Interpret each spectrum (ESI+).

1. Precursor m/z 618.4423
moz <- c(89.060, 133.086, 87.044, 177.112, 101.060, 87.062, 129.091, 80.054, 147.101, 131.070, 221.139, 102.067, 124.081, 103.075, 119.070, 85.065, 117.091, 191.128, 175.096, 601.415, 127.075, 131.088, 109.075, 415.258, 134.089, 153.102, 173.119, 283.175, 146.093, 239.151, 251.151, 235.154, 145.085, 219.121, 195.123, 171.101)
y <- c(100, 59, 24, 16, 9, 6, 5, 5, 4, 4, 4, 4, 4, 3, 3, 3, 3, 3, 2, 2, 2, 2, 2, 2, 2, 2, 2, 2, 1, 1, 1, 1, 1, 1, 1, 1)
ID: Likely formula C29H60O12 ([M+NH4]+, ion C29H64NO12+). Class: Organooxygen compounds. RT = 531 s.
Structure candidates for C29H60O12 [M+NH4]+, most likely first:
- 0.10 CC(CO)OCC(C)OCC(C)OCC(C)OCC(C)OCC(C)OCC(C)OCCOCCOCCOCCO (in silico)
- 0.90 none of these

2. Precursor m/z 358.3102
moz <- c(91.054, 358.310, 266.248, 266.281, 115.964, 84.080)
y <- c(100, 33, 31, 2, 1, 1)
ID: Tentative composition C24H40NO+. RT = 527 s

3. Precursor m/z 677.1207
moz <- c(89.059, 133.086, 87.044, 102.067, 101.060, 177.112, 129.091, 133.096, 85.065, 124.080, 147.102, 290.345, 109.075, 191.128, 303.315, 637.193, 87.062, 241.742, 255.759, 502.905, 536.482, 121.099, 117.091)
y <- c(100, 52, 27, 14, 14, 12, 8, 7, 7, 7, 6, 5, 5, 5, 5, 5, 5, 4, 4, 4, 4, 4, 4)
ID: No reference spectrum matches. No confident formula. Small ions: 133.086 C6H13O3+, 129.091 C7H13O2+, 101.060 C5H9O2+, 89.059 C4H9O2+, 87.044 C4H7O2+. Possible markers: 133.086 (polyethylene glycol unit), 89.059 (polyethylene glycol unit). RT = 516 s

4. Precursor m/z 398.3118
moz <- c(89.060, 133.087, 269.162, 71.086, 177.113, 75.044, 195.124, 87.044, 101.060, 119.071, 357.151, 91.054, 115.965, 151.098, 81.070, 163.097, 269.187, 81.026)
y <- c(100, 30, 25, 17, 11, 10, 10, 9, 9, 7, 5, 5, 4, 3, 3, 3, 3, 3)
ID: Tentative composition C19H44NO7+. This ion alone may not settle the call. RT = 524 s

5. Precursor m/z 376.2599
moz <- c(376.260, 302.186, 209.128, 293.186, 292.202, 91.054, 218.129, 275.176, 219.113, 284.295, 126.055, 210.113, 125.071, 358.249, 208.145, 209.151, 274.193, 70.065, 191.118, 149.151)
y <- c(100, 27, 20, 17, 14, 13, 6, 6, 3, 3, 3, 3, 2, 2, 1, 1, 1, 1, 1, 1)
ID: Tentatively CC(C)(C)C(=O)Nc1cc(NC(=O)C(C)(C)C)cc(NC(=O)C(C)(C)C)c1 (C21H33N3O3, [M+H]+). Class: Benzene and substituted derivatives. RT = 532 s.
Structure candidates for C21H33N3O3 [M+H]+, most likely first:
- 0.69 CC(C)(C)C(=O)Nc1cc(NC(=O)C(C)(C)C)cc(NC(=O)C(C)(C)C)c1
- 0.31 none of these

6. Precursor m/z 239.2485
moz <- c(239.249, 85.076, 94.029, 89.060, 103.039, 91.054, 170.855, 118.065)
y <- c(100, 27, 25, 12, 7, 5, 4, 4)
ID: Tentative composition C15H31N2+. RT = 525 s

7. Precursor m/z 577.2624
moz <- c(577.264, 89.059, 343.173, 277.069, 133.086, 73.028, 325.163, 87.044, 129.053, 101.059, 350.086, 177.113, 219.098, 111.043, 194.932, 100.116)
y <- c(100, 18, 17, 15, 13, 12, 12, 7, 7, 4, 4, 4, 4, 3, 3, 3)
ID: Tentative composition C28H42NaO11+. RT = 524 s

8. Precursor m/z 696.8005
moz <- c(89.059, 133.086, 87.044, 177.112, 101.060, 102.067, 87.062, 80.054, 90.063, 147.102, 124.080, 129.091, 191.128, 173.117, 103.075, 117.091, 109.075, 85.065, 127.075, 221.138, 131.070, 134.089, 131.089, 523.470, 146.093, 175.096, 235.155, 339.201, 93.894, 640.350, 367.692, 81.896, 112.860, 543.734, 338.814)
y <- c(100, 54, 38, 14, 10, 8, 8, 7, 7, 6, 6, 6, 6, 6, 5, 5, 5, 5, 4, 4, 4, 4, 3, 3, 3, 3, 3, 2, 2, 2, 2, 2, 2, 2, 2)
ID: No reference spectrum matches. No confident formula. Small ions: 147.102 C7H15O3+, 133.086 C6H13O3+, 101.060 C5H9O2+, 89.059 C4H9O2+, 87.044 C4H7O2+. Possible markers: 133.086 (polyethylene glycol unit), 89.059 (polyethylene glycol unit). RT = 527 s

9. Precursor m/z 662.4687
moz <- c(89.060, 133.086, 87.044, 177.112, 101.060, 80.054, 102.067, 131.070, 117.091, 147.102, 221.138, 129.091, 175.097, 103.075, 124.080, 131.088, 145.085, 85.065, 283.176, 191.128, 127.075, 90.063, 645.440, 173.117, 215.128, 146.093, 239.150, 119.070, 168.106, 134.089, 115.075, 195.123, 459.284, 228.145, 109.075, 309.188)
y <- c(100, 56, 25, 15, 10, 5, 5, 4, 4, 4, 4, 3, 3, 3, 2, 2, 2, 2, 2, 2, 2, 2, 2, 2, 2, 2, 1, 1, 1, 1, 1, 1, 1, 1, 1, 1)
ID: Likely formula C31H64O13 ([M+NH4]+, ion C31H68NO13+). RT = 531 s.
Structure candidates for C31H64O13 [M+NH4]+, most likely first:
- 0.19 CCCCCCCOCCOCCOCCOCCOCCOCCOCCOCCOCCOCCOCCOCCO
- 0.07 CC(CO)OCC(C)OCC(C)OCC(C)OCC(C)OCC(C)OCC(C)OCCOCCOCCOCCOCCO (in silico)
- 0.74 none of these

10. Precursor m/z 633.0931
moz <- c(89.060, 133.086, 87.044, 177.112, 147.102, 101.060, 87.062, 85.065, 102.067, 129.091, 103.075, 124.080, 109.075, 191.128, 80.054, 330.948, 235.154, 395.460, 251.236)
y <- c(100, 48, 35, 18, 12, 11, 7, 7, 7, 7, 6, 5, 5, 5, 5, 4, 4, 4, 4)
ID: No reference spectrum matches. Formula candidates: C17H30O23P+, score 0.11. Small ions: 147.102 C7H15O3+, 133.086 C6H13O3+, 101.060 C5H9O2+, 89.060 C4H9O2+, 87.044 C4H7O2+. Possible markers: 133.086 (polyethylene glycol unit), 89.060 (polyethylene glycol unit). RT = 519 s

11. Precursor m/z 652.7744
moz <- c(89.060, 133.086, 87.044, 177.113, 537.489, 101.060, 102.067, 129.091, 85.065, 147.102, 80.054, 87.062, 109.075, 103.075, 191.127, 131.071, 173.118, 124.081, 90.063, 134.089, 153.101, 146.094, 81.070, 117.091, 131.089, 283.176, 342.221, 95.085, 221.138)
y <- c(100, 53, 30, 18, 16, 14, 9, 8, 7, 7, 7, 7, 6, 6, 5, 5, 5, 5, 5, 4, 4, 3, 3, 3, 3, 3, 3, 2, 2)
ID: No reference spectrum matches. No confident formula. Small ions: 133.086 C6H13O3+, 129.091 C7H13O2+, 101.060 C5H9O2+, 89.060 C4H9O2+, 87.044 C4H7O2+. Possible markers: 133.086 (polyethylene glycol unit), 89.060 (polyethylene glycol unit). RT = 530 s

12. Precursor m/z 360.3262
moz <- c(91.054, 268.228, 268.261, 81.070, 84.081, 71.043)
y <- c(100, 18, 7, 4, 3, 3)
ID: Tentative composition C24H42NO+. RT = 524 s

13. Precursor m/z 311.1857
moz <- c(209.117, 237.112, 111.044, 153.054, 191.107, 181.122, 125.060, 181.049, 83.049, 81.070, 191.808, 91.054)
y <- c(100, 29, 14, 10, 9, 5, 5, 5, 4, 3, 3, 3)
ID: Likely formula C17H26O5 ([M+H]+, ion C17H27O5+). RT = 532 s

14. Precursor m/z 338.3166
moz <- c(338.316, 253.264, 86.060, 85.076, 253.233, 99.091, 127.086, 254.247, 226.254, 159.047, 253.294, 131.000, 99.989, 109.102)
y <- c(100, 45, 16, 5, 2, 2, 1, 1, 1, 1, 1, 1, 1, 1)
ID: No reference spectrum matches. Formula candidates: C20H40N3O+, score 0.81. If right, neutral C20H39N3O, [M+H]+. Small ions: 86.060 C4H8NO+, 85.076 C4H9N2+. RT = 531 s

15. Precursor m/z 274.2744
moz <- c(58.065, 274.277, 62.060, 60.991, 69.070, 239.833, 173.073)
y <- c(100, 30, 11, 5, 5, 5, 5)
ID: Likely formula C16H35NO2 ([M+H]+, ion C16H36NO2+). RT = 524 s.
Structure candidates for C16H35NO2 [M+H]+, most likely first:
- 0.06 2-hydroxy-N,N-dimethyltetradecan-1-amine oxide, CCCCCCCCCCCCC(O)C[N+](C)(C)[O-]
- 0.06 14-hydroxy-N,N-dimethyltetradecan-1-amine oxide, C[N+](C)([O-])CCCCCCCCCCCCCCO
- 0.88 none of these

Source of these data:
Source: Escherichia coli
MS platform: Orbitrap ID-X
Study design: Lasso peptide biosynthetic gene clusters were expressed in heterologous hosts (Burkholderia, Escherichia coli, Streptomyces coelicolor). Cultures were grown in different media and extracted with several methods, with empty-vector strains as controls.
Run details: extract: butanol; method: Orbitrap ID-X LC-MS/MS
Study: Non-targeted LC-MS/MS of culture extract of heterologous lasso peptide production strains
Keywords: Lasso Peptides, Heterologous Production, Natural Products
